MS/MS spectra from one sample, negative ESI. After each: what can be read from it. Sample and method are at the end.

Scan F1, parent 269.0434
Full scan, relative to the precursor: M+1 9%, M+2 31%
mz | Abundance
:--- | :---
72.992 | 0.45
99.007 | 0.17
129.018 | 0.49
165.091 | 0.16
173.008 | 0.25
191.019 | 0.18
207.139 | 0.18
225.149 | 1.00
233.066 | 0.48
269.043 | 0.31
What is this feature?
Ion formula probably C9H14ClO7-. RT 1.0 min. CE 21.5.

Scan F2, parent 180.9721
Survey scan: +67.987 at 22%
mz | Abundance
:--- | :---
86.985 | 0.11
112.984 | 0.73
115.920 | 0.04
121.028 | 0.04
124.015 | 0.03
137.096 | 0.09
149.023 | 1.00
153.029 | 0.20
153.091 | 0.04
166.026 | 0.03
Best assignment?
Likely inorganic or metal-containing ion. This scan alone may not settle the call. RT 1.0 min. CE 21.5.

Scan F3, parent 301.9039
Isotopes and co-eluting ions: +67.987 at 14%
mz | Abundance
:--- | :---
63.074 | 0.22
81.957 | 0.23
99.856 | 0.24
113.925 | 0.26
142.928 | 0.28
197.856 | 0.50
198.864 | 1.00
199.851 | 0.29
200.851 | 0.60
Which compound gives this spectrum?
Likely inorganic or metal-containing ion. RT 0.8 min. CE 21.5.

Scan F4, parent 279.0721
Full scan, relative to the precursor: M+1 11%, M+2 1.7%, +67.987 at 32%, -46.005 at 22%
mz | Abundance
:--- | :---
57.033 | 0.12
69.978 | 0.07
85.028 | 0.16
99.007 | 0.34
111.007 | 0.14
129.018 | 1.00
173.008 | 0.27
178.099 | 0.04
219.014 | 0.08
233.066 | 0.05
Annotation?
Composition C10H15O9-; not identified further. RT 1.0 min. CE 21.5.

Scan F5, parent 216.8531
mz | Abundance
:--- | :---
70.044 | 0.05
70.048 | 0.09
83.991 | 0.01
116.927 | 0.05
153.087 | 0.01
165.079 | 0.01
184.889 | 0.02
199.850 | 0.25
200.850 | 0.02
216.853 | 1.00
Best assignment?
Likely inorganic or metal-containing ion. RT 0.8 min. CE 21.5.

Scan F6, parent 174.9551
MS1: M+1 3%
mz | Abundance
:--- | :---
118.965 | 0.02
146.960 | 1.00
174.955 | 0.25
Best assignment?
Likely inorganic or metal-containing ion. RT 0.7 min. CE 21.5.

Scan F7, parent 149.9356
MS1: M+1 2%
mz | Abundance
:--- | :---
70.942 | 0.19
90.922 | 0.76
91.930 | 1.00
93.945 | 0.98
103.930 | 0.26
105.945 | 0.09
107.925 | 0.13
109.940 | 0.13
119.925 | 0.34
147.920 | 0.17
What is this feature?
Likely inorganic or metal-containing ion. RT 0.8 min. CE 21.5.

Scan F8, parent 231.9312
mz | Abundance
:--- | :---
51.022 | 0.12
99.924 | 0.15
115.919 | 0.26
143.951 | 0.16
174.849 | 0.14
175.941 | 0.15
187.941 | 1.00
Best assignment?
Likely inorganic or metal-containing ion. RT 0.8 min. CE 21.5.

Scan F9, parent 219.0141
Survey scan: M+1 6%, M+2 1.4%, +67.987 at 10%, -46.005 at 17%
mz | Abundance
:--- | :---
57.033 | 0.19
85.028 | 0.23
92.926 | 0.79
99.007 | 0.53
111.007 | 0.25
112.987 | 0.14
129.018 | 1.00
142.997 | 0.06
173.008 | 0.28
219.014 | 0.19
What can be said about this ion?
Ion formula probably C7H7O8-. This ion alone may not settle the call. Much of the strong signal is not assigned to this ion. RT 0.9 min. CE 21.5.

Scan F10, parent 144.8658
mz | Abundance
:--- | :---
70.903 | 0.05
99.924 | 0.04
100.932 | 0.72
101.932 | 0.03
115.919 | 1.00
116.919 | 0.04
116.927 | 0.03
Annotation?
Likely inorganic or metal-containing ion. The spectrum may be mixed. RT 0.7 min. CE 21.5.

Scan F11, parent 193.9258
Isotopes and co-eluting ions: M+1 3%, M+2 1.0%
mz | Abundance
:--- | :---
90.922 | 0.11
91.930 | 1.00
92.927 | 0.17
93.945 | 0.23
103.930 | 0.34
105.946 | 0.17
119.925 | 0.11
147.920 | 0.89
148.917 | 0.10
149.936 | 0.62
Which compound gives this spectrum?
Likely inorganic or metal-containing ion. RT 0.7 min. CE 21.5.

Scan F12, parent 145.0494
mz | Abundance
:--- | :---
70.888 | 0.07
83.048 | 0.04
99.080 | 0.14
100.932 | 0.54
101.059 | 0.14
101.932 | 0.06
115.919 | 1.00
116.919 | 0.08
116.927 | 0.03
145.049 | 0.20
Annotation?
Likely inorganic or metal-containing ion. The spectrum may be mixed. RT 1.0 min. CE 21.5.

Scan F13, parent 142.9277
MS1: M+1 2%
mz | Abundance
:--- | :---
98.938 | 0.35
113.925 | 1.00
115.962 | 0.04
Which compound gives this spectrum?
Likely inorganic or metal-containing ion. This scan alone may not settle the call. RT 0.7 min. CE 21.5.

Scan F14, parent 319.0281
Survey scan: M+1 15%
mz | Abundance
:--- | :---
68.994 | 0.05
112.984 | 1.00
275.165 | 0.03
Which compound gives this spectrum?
Ion formula probably C9H12NaO11-. This ion alone may not settle the call. Much of the strong signal is not assigned to this ion. RT 1.1 min. CE 21.5.

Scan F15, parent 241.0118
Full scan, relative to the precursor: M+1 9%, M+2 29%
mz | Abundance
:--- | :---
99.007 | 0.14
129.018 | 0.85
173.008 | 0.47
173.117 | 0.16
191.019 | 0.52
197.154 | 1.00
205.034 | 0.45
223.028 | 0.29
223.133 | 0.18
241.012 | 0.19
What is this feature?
Ion formula probably C7H10ClO7-. This ion alone may not settle the call. RT 1.0 min. CE 21.5.

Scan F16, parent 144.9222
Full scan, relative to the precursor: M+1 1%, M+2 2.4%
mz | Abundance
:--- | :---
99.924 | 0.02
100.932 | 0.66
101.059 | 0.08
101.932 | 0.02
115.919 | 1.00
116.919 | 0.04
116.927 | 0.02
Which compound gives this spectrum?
Likely inorganic or metal-containing ion. RT 0.9 min. CE 21.5.

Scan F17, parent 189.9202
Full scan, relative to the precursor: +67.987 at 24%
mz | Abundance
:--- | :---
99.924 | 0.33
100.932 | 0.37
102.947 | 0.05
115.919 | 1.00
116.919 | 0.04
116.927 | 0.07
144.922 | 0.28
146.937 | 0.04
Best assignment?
Likely inorganic or metal-containing ion. RT 0.7 min. CE 21.5.

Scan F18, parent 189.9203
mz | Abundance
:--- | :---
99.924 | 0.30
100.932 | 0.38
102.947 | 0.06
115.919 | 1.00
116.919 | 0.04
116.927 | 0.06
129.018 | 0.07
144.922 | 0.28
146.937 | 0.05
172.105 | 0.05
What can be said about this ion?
Likely inorganic or metal-containing ion. RT 1.1 min. CE 21.5.

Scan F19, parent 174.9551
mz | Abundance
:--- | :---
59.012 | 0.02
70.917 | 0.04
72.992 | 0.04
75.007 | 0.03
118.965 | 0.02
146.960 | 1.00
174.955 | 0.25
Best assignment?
Likely inorganic or metal-containing ion. This scan alone may not settle the call. RT 1.1 min. CE 21.5.

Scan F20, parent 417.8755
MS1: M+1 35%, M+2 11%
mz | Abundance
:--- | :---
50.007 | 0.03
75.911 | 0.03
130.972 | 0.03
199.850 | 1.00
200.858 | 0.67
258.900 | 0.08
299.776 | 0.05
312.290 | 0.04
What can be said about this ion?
Likely inorganic or metal-containing ion. RT 0.8 min. CE 21.5.

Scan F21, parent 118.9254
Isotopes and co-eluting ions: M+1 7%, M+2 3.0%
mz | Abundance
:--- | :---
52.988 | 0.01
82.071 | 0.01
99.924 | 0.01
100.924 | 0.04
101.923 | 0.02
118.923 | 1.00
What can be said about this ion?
Likely inorganic or metal-containing ion. RT 0.8 min. CE 21.5.

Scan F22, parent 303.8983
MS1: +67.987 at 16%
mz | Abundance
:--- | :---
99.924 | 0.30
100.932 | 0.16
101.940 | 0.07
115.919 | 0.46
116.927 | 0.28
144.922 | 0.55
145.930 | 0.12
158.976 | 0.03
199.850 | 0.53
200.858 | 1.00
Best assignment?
Likely inorganic or metal-containing ion. RT 0.7 min. CE 21.5.

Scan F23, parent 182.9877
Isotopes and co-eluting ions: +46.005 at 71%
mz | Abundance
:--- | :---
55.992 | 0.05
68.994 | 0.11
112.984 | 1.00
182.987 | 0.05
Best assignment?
Likely inorganic or metal-containing ion. This scan alone may not settle the call. RT 0.7 min. CE 21.5.

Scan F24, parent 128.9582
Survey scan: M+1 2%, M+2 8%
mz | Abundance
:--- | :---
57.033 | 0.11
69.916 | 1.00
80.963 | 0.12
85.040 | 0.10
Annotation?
Likely inorganic or metal-containing ion. RT 1.0 min. CE 21.5.

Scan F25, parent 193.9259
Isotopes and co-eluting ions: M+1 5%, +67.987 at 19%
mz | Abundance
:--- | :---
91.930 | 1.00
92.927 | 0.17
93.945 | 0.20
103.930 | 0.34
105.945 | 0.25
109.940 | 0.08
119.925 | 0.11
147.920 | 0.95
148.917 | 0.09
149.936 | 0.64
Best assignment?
Likely inorganic or metal-containing ion. RT 1.0 min. CE 21.5.

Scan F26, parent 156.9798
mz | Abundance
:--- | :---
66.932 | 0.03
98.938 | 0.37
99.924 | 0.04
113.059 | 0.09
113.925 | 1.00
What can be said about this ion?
Likely inorganic or metal-containing ion. RT 0.8 min. CE 21.5.

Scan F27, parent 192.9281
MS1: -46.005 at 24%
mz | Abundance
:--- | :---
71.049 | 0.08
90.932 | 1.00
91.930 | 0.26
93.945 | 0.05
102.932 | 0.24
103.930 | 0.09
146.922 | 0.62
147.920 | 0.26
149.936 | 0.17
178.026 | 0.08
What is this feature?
Likely inorganic or metal-containing ion. RT 1.0 min. CE 21.5.

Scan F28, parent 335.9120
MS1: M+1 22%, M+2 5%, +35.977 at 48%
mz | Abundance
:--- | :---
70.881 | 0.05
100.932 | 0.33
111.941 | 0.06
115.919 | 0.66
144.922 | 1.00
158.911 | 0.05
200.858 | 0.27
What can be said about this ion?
Likely inorganic or metal-containing ion. RT 0.8 min. CE 21.5.

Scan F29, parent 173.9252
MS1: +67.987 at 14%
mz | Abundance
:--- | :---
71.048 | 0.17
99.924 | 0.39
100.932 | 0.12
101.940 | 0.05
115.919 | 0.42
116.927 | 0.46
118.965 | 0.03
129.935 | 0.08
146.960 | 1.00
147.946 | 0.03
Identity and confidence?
Likely inorganic or metal-containing ion. RT 0.8 min. CE 21.5.

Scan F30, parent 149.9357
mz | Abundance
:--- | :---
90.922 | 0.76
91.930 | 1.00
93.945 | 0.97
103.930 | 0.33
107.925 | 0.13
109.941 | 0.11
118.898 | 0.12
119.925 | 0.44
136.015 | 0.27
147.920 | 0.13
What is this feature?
Likely inorganic or metal-containing ion. RT 1.1 min. CE 21.5.

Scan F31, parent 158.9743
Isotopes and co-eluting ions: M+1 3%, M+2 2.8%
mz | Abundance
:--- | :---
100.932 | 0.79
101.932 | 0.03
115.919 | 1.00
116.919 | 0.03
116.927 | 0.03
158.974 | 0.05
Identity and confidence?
Likely inorganic or metal-containing ion. RT 1.1 min. CE 21.5.

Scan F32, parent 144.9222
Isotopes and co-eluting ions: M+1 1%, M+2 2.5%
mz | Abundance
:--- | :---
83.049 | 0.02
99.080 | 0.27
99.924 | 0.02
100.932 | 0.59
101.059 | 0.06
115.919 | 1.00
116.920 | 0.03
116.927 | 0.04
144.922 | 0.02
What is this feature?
Likely inorganic or metal-containing ion. RT 1.1 min. CE 21.5.

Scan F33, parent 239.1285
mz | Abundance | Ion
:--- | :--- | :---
83.012 | 0.19 | 
93.033 | 0.20 | 
139.075 | 0.06 | C8H11O2- (loss of C5H8O2)
151.112 | 0.35 | 
167.107 | 0.11 | C10H15O2- (loss of C3H4O2)
195.101 | 0.06 | 
195.138 | 0.87 | C12H19O2- (loss of CO2)
211.097 | 0.04 | C11H15O4- (loss of C2H4)
223.028 | 0.12 | 
239.128 | 1.00 | C13H19O4- (precursor)
What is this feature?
C13H19O4-; most likely C13H20O4 as [M-H]-. No structure assigned. The spectrum may be mixed. RT 1.1 min. CE 21.5.

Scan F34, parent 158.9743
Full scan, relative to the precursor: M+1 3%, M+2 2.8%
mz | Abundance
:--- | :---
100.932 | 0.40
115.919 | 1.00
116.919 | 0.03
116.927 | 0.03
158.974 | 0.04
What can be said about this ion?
Likely inorganic or metal-containing ion. RT 0.7 min. CE 21.5.

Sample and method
Organism or sample type: Solanum lycopersicum
Instrument: Thermo Q Exactive Plus Orbitrap
This injection: method: C30 reversed phase, negative mode; strain: Moneymaker; treatment: control (no waterlogging); extract: isopropanol/chloroform/methanol lipid extraction; material: roots; chromatography: Reversed phase; Thermo Accucore C30 (150 x 2.1mm,2.6um)
Dataset: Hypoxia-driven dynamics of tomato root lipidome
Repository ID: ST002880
